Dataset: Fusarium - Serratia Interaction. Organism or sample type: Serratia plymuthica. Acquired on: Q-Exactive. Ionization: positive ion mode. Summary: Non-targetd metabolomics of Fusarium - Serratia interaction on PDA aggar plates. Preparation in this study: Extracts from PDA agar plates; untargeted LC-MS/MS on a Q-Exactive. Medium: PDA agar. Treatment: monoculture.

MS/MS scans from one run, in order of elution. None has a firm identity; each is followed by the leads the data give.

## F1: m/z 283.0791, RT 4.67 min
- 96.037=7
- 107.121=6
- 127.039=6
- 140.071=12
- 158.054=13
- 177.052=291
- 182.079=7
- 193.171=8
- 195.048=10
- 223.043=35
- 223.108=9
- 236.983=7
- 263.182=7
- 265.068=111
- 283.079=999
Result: Tentative composition C11H16NaO7+.
Annotated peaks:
- 177.052 = C8H10NaO3+
- 265.068 = C11H14NaO6+
- 283.079 = C11H16NaO7+ precursor

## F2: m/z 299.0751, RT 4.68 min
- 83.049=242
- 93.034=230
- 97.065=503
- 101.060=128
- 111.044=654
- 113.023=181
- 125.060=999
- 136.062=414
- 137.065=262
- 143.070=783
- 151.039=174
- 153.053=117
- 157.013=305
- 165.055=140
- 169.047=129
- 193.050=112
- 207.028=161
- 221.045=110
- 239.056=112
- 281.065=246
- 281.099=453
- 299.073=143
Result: Tentative composition C13H15O8+.
Annotated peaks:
- 83.049 = C5H7O+
- 93.034 = C6H5O+
- 97.065 = C6H9O+
- 101.060 = C5H9O2+
- 111.044 = C6H7O2+
- 113.023 = C5H5O3+
- 125.060 = C7H9O2+
- 143.070 = C7H11O3+
- 151.039 = C8H7O3+
- 157.013 = C6H5O5+
- 165.055 = C9H9O3+
- 193.050 = C10H9O4+
- 207.028 = C10H7O5+
- 221.045 = C11H9O5+
- 239.056 = C11H11O6+
- 281.065 = C13H13O7+
- 299.073 = C13H15O8+ precursor

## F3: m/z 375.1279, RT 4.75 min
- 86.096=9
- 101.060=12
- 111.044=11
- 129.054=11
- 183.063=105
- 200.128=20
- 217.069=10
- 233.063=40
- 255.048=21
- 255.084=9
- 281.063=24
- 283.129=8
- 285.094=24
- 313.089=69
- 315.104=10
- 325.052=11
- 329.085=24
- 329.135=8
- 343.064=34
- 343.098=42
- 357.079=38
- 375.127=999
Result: Precursor loses C2H6O to 329.085. Fragments with one fitting formula: 111.044 C6H7O2+, 86.096 C5H12N+.

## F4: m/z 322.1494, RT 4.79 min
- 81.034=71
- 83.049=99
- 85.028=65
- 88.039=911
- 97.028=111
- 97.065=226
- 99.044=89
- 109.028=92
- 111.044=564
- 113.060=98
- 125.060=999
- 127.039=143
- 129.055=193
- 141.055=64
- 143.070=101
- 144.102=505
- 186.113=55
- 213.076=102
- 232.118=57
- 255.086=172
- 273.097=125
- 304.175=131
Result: Tentative composition C13H24NO8+.
Annotated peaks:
- 81.034 = C5H5O+
- 83.049 = C5H7O+
- 85.028 = C4H5O2+
- 97.028 = C5H5O2+
- 97.065 = C6H9O+
- 99.044 = C5H7O2+
- 109.028 = C6H5O2+
- 111.044 = C6H7O2+
- 113.060 = C6H9O2+
- 125.060 = C7H9O2+
- 127.039 = C6H7O3+
- 129.055 = C6H9O3+
- 141.055 = C7H9O3+
- 143.070 = C7H11O3+
- 186.113 = C9H16NO3+
- 213.076 = C10H13O5+
- 232.118 = C10H18NO5+
- 255.086 = C12H15O6+
- 273.097 = C12H17O7+

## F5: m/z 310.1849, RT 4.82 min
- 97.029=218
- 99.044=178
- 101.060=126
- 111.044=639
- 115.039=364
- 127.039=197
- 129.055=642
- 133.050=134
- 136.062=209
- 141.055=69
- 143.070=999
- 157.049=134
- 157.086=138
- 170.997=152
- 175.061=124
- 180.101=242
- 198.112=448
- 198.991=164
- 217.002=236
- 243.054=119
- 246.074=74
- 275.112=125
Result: Fragments with one fitting formula: 99.044 C5H7O2+, 97.029 C5H5O2+. Formula candidates: C13H28NO7+ (score 0.11, explains 72%).

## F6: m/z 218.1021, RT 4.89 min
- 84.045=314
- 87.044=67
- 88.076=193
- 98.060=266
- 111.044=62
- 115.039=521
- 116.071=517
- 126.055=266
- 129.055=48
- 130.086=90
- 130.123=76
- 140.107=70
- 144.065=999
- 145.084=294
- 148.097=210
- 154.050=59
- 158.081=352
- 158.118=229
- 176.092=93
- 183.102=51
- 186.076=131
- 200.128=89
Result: C9H16NO5+; most likely C9H15NO5 as [M+H]+. No structure assigned. Class: Carboxylic acids and derivatives.
Annotated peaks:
- 84.045 = C4H6NO+
- 87.044 = C4H7O2+
- 88.076 = C4H10NO+
- 98.060 = C5H8NO+
- 111.044 = C6H7O2+
- 115.039 = C5H7O3+
- 116.071 = C5H10NO2+
- 126.055 = C6H8NO2+
- 129.055 = C6H9O3+
- 130.086 = C6H12NO2+
- 130.123 = C7H16NO+
- 140.107 = C8H14NO+
- 144.065 = C6H10NO3+
- 148.097 = C6H14NO3+
- 154.050 = C7H8NO3+
- 158.081 = C7H12NO3+
- 176.092 = C7H14NO4+
- 186.076 = C8H12NO4+
Chance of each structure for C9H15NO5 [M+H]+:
- dimethyl (2S)-2-acetamidopentanedioate, COC(=O)CCC(NC(C)=O)C(=O)OC, p=0.17
- 2-(propanoylamino)hexanedioic acid, CCC(=O)NC(CCCC(=O)O)C(=O)O (in silico), p=0.05
- something else, p=0.78

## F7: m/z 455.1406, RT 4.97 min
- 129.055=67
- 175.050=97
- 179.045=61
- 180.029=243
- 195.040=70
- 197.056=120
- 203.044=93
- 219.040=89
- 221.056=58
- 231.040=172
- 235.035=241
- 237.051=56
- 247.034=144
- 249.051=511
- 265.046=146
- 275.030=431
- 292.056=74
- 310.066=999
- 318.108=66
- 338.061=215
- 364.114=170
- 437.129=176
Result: Precursor loses H2O to 437.129. Formula candidates: C18H23N4O10+ (score 0.64, explains 100%); C20H28N2O6PS+ (score 0.08, explains 100%). The first would be C18H22N4O10 as [M+H]+. Assuming C18H23N4O10+: peaks explained: 437.129 C18H21N4O9+, 364.114 C16H18N3O7+, 338.061 C13H12N3O8+, 318.108 C15H16N3O5+, 310.066 C12H12N3O7+, 292.056 C12H10N3O6+, 275.030 C12H7N2O6+, 265.046 C11H9N2O6+, 249.051 C11H9N2O5+, 247.034 C11H7N2O5+, 237.051 C10H9N2O5+, 235.035 C10H7N2O5+, 231.040 C11H7N2O4+, 221.056 C10H9N2O4+, 219.040 C10H7N2O4+, 203.044 C10H7N2O3+, 197.056 C8H9N2O4+, 195.040 C8H7N2O4+, 180.029 C8H6NO4+, 179.045 C8H7N2O3+, 175.050 C9H7N2O2+, 129.055 C6H9O3+.

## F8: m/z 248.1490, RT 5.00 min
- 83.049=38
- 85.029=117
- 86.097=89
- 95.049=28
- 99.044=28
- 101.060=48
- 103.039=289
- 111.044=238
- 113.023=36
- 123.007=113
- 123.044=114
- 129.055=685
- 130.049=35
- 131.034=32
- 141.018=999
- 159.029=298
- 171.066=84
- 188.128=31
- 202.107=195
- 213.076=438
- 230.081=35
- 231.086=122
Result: Tentative composition C11H22NO5+.

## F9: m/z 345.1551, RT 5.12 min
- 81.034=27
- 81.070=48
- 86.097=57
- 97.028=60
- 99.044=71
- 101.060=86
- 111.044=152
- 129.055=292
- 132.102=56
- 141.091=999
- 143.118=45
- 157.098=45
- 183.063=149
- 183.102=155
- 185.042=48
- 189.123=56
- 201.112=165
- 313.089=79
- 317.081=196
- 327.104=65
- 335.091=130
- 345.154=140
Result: Tentative composition C16H25O8+. This ion alone may not settle the call.
Annotated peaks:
- 81.070 = C6H9+
- 97.028 = C5H5O2+
- 99.044 = C5H7O2+
- 101.060 = C5H9O2+
- 111.044 = C6H7O2+
- 129.055 = C6H9O3+
- 141.091 = C8H13O2+
- 183.102 = C10H15O3+
- 201.112 = C10H17O4+
- 345.154 = C16H25O8+ precursor

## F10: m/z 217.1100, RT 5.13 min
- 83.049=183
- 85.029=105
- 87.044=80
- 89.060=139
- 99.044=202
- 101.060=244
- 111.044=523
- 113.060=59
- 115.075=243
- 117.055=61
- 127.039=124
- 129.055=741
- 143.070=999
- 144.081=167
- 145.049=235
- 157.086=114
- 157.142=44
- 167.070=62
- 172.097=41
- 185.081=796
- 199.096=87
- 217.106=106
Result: Tentative composition C10H17O5+.
Annotated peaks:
- 83.049 = C5H7O+
- 85.029 = C4H5O2+
- 87.044 = C4H7O2+
- 89.060 = C4H9O2+
- 99.044 = C5H7O2+
- 101.060 = C5H9O2+
- 111.044 = C6H7O2+
- 113.060 = C6H9O2+
- 115.075 = C6H11O2+
- 117.055 = C5H9O3+
- 127.039 = C6H7O3+
- 129.055 = C6H9O3+
- 143.070 = C7H11O3+
- 145.049 = C6H9O4+
- 157.086 = C8H13O3+
- 167.070 = C9H11O3+
- 185.081 = C9H13O4+
- 199.096 = C10H15O4+
- 217.106 = C10H17O5+ precursor

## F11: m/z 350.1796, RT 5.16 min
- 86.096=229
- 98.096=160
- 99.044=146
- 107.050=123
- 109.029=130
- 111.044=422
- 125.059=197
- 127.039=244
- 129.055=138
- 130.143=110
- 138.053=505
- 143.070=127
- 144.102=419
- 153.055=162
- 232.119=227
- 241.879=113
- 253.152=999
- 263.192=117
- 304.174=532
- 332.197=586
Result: Precursor loses CH2O2 to 304.174. Fragments with one fitting formula: 153.055 C8H9O3+, 144.102 C7H14NO2+, 143.070 C7H11O3+, 129.055 C6H9O3+, 111.044 C6H7O2+, 109.029 C6H5O2+, 107.050 C7H7O+, 98.096 C6H12N+, 86.096 C5H12N+. Often a marker: 86.096 (leucine or isoleucine immonium); isomers are possible.

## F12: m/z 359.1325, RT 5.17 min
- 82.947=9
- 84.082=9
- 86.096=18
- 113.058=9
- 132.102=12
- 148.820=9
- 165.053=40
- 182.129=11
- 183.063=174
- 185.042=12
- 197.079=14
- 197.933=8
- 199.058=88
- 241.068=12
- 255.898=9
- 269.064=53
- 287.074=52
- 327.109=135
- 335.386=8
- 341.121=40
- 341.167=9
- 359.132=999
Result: Precursor loses H2O to 341.121. Fragments with one fitting formula: 132.102 C6H14NO2+, 86.096 C5H12N+, 84.082 C5H10N+.

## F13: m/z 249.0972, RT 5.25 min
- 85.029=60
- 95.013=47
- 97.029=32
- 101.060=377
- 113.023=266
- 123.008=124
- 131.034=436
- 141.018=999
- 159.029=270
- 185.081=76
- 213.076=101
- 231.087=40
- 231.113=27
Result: C10H17O7+; most likely C10H16O7 as [M+H]+. No structure assigned.
Annotated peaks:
- 85.029 = C4H5O2+
- 95.013 = C5H3O2+
- 101.060 = C5H9O2+
- 113.023 = C5H5O3+
- 131.034 = C5H7O4+
- 159.029 = C6H7O5+
- 185.081 = C9H13O4+
- 213.076 = C10H13O5+
- 231.087 = C10H15O6+

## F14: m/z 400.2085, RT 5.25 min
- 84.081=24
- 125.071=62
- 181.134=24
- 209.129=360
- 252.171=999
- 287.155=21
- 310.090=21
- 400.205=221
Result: C16H32NO10+; most likely C16H28O10 as [M+NH4]+. No structure assigned. The selected precursor is its M+2 isotope peak.

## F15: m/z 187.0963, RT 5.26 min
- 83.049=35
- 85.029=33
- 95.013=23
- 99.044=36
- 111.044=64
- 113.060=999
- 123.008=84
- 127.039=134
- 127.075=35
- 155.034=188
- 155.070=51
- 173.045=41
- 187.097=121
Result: C9H15O4+; most likely C9H14O4 as [M+H]+. No structure assigned.
Annotated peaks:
- 111.044 = C6H7O2+
- 113.060 = C6H9O2+
- 127.039 = C6H7O3+
- 155.070 = C8H11O3+
- 187.097 = C9H15O4+ precursor

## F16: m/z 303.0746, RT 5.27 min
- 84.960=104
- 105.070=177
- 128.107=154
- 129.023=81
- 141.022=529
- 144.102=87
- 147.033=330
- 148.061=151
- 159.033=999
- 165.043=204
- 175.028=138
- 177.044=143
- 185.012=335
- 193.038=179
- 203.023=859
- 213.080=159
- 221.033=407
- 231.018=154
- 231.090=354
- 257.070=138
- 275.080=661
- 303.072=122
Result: Precursor loses CO to 275.080, CH2O2 to 257.070, C6H10O5 to 141.022. Fragments with one fitting formula: 128.107 C7H14NO+, 105.070 C8H9+. Formula candidates: C10H15N4O5S+ (score 0.14, explains 93%).

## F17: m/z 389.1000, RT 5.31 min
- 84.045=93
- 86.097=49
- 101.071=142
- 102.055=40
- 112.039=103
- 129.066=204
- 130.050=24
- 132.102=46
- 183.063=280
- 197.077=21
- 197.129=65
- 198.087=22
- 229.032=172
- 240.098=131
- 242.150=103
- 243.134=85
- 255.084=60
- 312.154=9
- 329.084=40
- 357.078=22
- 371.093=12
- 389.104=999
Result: Fragments with one fitting formula: 130.050 C5H8NO3+, 129.066 C5H9N2O2+, 112.039 C5H6NO2+, 102.055 C4H8NO2+, 101.071 C4H9N2O+, 86.097 C5H12N+, 84.045 C4H6NO+. Often a marker: 86.097 (leucine or isoleucine immonium), 84.045 (glutamate or glutamine fragment); isomers are possible.

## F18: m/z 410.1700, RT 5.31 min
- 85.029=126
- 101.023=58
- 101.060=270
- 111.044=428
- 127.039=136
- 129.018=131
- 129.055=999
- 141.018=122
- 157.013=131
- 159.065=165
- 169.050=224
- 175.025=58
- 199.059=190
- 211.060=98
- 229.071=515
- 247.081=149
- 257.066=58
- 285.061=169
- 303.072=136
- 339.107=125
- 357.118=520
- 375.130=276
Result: Fragments with one fitting formula: 129.055 C6H9O3+, 101.023 C4H5O3+, 85.029 C4H5O2+.

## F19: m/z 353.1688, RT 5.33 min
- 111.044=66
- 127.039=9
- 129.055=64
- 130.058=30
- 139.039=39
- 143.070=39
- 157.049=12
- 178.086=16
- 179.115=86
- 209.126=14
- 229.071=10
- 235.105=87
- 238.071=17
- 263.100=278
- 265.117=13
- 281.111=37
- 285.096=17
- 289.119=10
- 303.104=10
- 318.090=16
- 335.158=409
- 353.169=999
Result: Precursor loses H2O to 335.158. Formula candidates: C15H26N2NaO6+ (score 0.69, explains 88%). The first would be C15H26N2O6 as [M+Na]+. Assuming C15H26N2NaO6+: fragment formulas: 335.158 C15H24N2NaO5+, 281.111 C11H18N2NaO5+, 263.100 C11H16N2NaO4+, 235.105 C10H16N2NaO3+, 179.115 C8H16N2NaO+, 143.070 C7H11O3+, 139.039 C7H7O3+, 129.055 C6H9O3+, 111.044 C6H7O2+.

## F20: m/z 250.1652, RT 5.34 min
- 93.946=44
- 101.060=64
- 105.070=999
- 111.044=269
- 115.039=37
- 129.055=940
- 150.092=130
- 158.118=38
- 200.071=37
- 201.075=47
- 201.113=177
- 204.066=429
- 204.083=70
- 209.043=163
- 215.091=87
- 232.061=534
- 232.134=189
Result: C11H24NO5+; most likely C11H20O5 as [M+NH4]+. No structure assigned.
Annotated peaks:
- 101.060 = C5H9O2+
- 105.070 = C8H9+
- 111.044 = C6H7O2+
- 129.055 = C6H9O3+
- 150.092 = C9H12NO+
- 201.113 = C10H17O4+

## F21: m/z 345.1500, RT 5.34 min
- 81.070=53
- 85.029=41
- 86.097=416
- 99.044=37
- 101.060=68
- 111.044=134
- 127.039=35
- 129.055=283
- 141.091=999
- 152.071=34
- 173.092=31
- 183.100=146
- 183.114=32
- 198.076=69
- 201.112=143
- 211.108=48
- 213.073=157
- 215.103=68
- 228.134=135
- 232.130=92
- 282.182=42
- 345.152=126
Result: Fragments with one fitting formula: 141.091 C8H13O2+, 129.055 C6H9O3+, 111.044 C6H7O2+, 101.060 C5H9O2+, 86.097 C5H12N+, 81.070 C6H9+. Often a marker: 86.097 (leucine or isoleucine immonium); isomers are possible.

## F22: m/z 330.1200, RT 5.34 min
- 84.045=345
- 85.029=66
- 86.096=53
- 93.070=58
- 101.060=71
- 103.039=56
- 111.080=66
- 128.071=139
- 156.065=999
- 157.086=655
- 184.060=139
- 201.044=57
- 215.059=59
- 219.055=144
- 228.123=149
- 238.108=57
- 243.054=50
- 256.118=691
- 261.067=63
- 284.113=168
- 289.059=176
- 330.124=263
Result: Precursor loses CH2O2 to 284.113. Fragments with one fitting formula: 157.086 C8H13O3+, 128.071 C6H10NO2+, 103.039 C4H7O3+, 101.060 C5H9O2+, 93.070 C7H9+, 86.096 C5H12N+, 85.029 C4H5O2+, 84.045 C4H6NO+. Often a marker: 84.045 (glutamate or glutamine fragment); isomers are possible. Formula candidates: C14H20NO8+ (score 0.30, explains 84%).
